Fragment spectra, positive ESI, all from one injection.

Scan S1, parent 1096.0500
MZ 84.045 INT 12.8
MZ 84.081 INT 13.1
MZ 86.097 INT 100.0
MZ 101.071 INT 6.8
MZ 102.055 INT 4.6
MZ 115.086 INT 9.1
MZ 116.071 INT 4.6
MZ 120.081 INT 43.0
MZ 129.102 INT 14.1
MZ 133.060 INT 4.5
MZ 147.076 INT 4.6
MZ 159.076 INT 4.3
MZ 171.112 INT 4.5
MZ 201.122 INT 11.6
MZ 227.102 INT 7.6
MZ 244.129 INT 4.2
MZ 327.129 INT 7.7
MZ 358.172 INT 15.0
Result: By mass alone: 120.081 C8H10N+, 115.086 C5H11N2O+, 101.071 C4H9N2O+, 86.097 C5H12N+, 84.081 C5H10N+, 84.045 C4H6NO+. Often a marker: 120.081 (phenylalanine immonium), 86.097 (leucine or isoleucine immonium); isomers are possible. RT = 10.4 min

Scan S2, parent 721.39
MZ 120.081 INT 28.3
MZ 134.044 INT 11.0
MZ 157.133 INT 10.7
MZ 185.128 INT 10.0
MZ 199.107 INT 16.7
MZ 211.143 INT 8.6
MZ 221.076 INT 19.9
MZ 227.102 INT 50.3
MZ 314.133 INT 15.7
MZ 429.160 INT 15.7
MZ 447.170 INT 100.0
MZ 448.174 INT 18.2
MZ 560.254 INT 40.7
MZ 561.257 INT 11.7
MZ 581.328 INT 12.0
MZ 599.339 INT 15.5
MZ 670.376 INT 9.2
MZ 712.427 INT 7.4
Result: By mass alone: 120.081 C8H10N+. Often a marker: 120.081 (phenylalanine immonium); isomers are possible. RT = 10.4 min

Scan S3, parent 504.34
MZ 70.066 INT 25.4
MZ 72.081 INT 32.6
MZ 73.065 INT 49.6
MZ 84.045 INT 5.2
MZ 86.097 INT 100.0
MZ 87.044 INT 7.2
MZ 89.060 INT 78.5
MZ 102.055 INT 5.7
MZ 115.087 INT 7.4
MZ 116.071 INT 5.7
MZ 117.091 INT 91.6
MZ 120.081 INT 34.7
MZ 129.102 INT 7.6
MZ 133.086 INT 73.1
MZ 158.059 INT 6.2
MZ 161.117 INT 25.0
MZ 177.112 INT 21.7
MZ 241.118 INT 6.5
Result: By mass alone: 120.081 C8H10N+, 116.071 C5H10NO2+, 115.087 C5H11N2O+, 102.055 C4H8NO2+, 89.060 C4H9O2+, 87.044 C4H7O2+, 86.097 C5H12N+, 84.045 C4H6NO+, 73.065 C4H9O+, 72.081 C4H10N+, 70.066 C4H8N+. Often a marker: 120.081 (phenylalanine immonium), 89.060 (polyethylene glycol unit), 86.097 (leucine or isoleucine immonium); isomers are possible. RT = 10.4 min

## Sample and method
Sample origin: Nostoc punctiforme
MS platform: Q Exactive
Preparation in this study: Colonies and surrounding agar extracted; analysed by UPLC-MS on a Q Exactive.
Run details: extract: agar surrounding colonies; genotype: pks2 knockout; strain: ATCC 29133 (PCC 73102)
Study: Nostoc punctiforme ATCC 29133
